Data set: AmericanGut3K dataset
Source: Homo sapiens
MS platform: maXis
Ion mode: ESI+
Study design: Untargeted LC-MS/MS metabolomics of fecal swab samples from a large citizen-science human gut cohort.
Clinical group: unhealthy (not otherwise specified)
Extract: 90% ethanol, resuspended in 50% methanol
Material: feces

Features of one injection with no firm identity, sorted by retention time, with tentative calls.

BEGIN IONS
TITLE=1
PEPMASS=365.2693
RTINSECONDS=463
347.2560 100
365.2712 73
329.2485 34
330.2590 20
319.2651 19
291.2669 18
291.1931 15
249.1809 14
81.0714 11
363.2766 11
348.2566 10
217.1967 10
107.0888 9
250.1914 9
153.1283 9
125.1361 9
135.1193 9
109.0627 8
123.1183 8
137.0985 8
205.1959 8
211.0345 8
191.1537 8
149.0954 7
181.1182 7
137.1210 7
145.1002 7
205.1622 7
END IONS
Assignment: Ion formula C22H37O4+; adduct and structure open. This scan alone may not settle the call.

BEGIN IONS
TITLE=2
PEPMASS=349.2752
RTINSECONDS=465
349.2743 100 C22H37O3+ (precursor)
179.1441 31 C12H19O+
293.2124 7 C18H29O3+
123.0814 6 C8H11O+
305.2144 5 C19H29O3+
191.1431 4 C13H19O+
135.0798 4
95.0867 4 C7H11+
149.0994 3
331.2631 3 C22H35O2+
205.1555 3
306.2166 2
192.1486 2
180.1459 2
137.1003 2
251.1628 2
121.1090 2
151.1135 1
233.1926 1 C16H25O+
161.1290 1
307.2429 1
139.1131 1 C9H15O+
303.2773 1
147.1194 1
150.1016 1
170.0482 1
81.0698 1 C6H9+
98.9858 1
END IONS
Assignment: Best ion formula, uncertain: C22H37O3+. This scan alone may not settle the call.

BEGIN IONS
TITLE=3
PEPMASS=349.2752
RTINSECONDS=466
349.2742 100 C22H37O3+ (precursor)
179.1439 33 C12H19O+
191.1431 7 C13H19O+
123.0812 7 C8H11O+
305.2112 4 C19H29O3+
293.2121 4 C18H29O3+
135.0837 4
180.1463 3
192.1461 2
149.0971 2 C10H13O+
306.2172 2
331.2561 2
178.1351 2
193.1590 2 C13H21O+
347.2536 1
109.1016 1 C8H13+
165.1293 1
151.1129 1
137.0983 1
136.0892 1
121.1016 1
293.3471 1
294.2154 1
307.2368 1
85.1031 1
107.0853 1
233.1887 1
347.2143 1
END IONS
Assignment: Best ion formula, uncertain: C22H37O3+. This scan alone may not settle the call.

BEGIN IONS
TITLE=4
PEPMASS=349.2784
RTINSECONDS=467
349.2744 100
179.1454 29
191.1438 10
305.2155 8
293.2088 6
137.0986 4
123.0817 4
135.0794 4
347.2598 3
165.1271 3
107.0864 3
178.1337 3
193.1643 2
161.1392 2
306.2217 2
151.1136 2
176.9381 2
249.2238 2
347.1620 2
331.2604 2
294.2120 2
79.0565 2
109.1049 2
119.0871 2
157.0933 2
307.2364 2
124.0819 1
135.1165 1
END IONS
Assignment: Fragments with one fitting formula: 123.0817 C8H11O+, 119.0871 C9H11+, 107.0864 C8H11+. No confident formula. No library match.

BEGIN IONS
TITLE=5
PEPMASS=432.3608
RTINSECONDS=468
414.3509 100 C26H44N3O+
98.9850 59
415.3542 35
151.0762 26 C9H11O2+
191.1062 14 C10H13N3O+•
432.3643 14 C26H46N3O2+ (precursor)
150.0665 12 C7H8N3O+
116.9949 9
177.0920 7 C11H13O2+
205.1244 6 C13H17O2+
416.3432 6
279.2339 6 C18H31O2+
331.2811 5
413.3481 5
118.0859 5 C5H12NO2+
175.0760 5 C11H11O2+
152.0770 5
277.1894 5
351.3286 4 C23H43O2+
414.2993 4
166.0804 4
199.1541 4
132.0888 4
138.0677 4
149.0992 4
137.0826 3
182.9940 3
273.1721 3
END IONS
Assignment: Best ion formula, uncertain: C26H46N3O2+. This scan alone may not settle the call.

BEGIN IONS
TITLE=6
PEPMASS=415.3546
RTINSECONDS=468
151.0759 100 C9H11O2+
191.1129 28
152.0786 13
135.0834 12
177.0894 10
205.1216 9
171.1166 9 C13H15+
413.2863 8
177.1277 8 C12H17O+
271.2119 7
111.1157 7
397.2960 7
289.2226 7
163.1147 6
97.1002 5
255.2079 5
176.0901 5
273.1858 5 C18H25O2+
137.1347 5
317.2538 5
375.1047 5
86.1058 4
369.3261 4
319.2000 4
121.1018 4
151.1149 4
323.2357 4
305.2960 4
END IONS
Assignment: Best ion formula, uncertain: C28H47O2+. This scan alone may not settle the call.
Possible structures for C28H46O2 [M+H]+ (probability): CC(=CCCC1(C)CCc2cc(O)c(C)c(C)c2O1)CCCC(C)CCCC(C)C (0.08) | dehydro-gamma-tocopherol, Cc1c(O)cc2c(c1C)OC(C)(CCCC(C)CCCC(C)CCCC(C)C)C=C2 (0.08) | CC(=CCCC(C)CCCC1(C)CCc2c(C)c(O)cc(C)c2O1)CCCC(C)C (0.05) | CC(C)=CCCC(C)CCCC(C)CCCC1(C)CCc2cc(O)c(C)c(C)c2O1 (0.05) | CC(=CCCC(C)CCCC1(C)CCc2cc(O)c(C)c(C)c2O1)CCCC(C)C (0.04) | none of these (0.70)

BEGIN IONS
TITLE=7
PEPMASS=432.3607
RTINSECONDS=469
414.3501 100 C26H44N3O+
415.3525 58
151.0760 42 C9H11O2+
98.9851 38
152.0755 14
432.3592 10 C26H46N3O2+ (precursor)
150.0708 8
416.3542 8
192.1111 8
413.3430 6
414.3018 6
189.0918 6 C12H13O2+
117.0889 4
191.1055 4
168.0915 4
95.0851 3
410.1404 3
220.1474 3
151.0306 3
414.1794 3
83.0880 3
163.1109 3
191.1648 3
81.0686 3
212.9958 3
133.1007 3
135.1236 3
194.7830 3
END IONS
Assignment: Best ion formula, uncertain: C26H46N3O2+. This scan alone may not settle the call.

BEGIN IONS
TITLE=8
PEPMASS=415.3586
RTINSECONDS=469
151.0761 100 C9H11O2+
191.1098 26
415.3524 14
177.0937 11
413.3399 10
149.1364 6
125.1343 6
152.0744 5
123.0773 5
133.0681 5
124.0821 5
91.0573 4
166.0932 4
372.3362 4
183.1187 4 C14H15+
331.2659 4 C22H35O2+
217.1083 4
151.1464 4
203.1710 4
275.2835 4
109.1018 3
161.0982 3
233.1976 3
271.2153 3
142.0777 3
323.2736 3
121.1030 3
205.1249 3
END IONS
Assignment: Best ion formula, uncertain: C28H47O2+. This scan alone may not settle the call.
Possible structures for C28H46O2 [M+H]+ (probability): CC(=CCCC1(C)CCc2cc(O)c(C)c(C)c2O1)CCCC(C)CCCC(C)C (0.09) | dehydro-gamma-tocopherol, Cc1c(O)cc2c(c1C)OC(C)(CCCC(C)CCCC(C)CCCC(C)C)C=C2 (0.09) | CC(=CCCC(C)CCCC1(C)CCc2c(C)c(O)cc(C)c2O1)CCCC(C)C (0.06) | CC(C)=CCCC(C)CCCC(C)CCCC1(C)CCc2cc(O)c(C)c(C)c2O1 (0.06) | CC(=CCCC(C)CCCC1(C)CCc2cc(O)c(C)c(C)c2O1)CCCC(C)C (0.05) | none of these (0.65)

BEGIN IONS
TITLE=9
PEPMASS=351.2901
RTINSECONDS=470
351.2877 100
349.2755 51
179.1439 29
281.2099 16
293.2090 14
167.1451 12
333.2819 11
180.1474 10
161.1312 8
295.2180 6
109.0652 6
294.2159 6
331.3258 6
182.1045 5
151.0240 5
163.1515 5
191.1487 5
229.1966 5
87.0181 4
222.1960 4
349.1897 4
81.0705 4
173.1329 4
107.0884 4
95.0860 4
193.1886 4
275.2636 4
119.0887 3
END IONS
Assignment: Losses from the precursor: H2O to 333.2819. Fragments with one fitting formula: 95.0860 C7H11+, 81.0705 C6H9+. No confident formula. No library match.

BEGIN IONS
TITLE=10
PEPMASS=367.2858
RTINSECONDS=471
349.2750 100 C22H37O3+
179.1456 18
350.2716 18
332.2686 14
99.0776 13
365.2557 12
321.2802 12 C21H37O2+
331.2643 12 C22H35O2+
252.2103 11
293.2867 11 C20H37O+
204.1862 10
259.1933 7
84.0804 7
105.0727 7
269.8504 7
195.1347 7
205.1632 6
166.1344 6
294.2917 6
155.1078 6 C9H15O2+
179.1772 6
205.1963 6 C15H25+
263.2334 6
289.2555 6 C20H33O+
109.1011 5 C8H13+
199.1658 5
219.1514 5
180.1492 5
END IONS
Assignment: Best ion formula, uncertain: C22H39O4+.

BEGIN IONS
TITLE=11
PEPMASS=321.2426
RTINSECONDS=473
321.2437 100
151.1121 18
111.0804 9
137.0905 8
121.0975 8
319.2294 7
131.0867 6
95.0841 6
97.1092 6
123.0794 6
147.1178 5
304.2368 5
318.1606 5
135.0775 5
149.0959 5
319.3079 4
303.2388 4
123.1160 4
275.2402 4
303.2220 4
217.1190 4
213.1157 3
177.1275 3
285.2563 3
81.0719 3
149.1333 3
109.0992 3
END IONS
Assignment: Ion formula C20H33O3+; adduct and structure open.

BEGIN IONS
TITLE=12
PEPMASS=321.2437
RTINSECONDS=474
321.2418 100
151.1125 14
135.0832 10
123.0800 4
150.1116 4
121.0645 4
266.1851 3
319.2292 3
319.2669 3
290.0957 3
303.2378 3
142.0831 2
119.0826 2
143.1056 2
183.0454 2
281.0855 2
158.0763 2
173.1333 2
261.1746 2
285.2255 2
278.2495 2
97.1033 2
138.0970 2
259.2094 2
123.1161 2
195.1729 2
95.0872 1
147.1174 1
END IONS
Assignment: Best ion formula, uncertain: C20H33O3+.

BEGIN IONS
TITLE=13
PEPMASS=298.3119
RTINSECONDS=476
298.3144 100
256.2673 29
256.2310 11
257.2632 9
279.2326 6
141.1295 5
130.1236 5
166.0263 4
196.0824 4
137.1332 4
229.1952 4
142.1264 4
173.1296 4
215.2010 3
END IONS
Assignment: Losses from the precursor: C3H6 to 256.2673. Fragments with one fitting formula: 130.1236 C7H16NO+. No confident formula. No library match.

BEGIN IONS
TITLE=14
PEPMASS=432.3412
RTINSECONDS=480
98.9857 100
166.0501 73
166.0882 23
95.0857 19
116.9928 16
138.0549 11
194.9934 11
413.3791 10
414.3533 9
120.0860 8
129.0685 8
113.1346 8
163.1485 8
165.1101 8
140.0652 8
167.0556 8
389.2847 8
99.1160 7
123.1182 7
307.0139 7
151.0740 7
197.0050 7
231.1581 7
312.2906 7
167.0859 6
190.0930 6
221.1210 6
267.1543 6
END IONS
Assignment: Fragments with one fitting formula: 163.1485 C12H19+, 123.1182 C9H15+, 95.0857 C7H11+. No confident formula. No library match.

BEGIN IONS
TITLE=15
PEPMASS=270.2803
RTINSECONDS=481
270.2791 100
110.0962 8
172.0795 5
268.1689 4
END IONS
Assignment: Best ion formula, uncertain: C17H36NO+. This scan alone may not settle the call.

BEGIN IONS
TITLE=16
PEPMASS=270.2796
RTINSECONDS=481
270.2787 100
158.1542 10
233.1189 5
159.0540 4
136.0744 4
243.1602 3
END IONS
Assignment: Ion C17H36NO+, likely [M+H]+ of C17H35NO; structure open.

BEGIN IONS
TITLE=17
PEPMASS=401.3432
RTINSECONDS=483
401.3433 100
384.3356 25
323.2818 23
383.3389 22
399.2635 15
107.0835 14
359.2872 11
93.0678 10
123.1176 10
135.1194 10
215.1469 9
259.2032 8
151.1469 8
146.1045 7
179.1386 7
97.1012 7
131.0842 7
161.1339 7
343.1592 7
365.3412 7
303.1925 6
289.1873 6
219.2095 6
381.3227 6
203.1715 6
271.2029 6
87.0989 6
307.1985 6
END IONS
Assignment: Fragments with one fitting formula: 161.1339 C12H17+, 123.1176 C9H15+, 97.1012 C7H13+. No confident formula. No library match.

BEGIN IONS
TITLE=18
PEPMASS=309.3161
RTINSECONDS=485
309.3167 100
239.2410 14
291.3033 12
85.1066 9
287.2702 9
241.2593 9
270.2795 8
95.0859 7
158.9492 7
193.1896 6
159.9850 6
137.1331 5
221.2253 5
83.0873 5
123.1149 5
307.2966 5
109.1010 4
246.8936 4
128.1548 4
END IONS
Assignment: Best ion formula, uncertain: C21H41O+. This scan alone may not settle the call.

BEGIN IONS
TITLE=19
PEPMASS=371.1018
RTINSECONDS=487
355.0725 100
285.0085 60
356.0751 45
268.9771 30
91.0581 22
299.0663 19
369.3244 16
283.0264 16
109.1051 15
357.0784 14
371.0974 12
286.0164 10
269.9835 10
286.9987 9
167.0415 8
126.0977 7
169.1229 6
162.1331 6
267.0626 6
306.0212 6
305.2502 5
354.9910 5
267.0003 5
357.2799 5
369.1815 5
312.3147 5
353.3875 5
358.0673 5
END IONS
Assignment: Likely siloxane background ion.
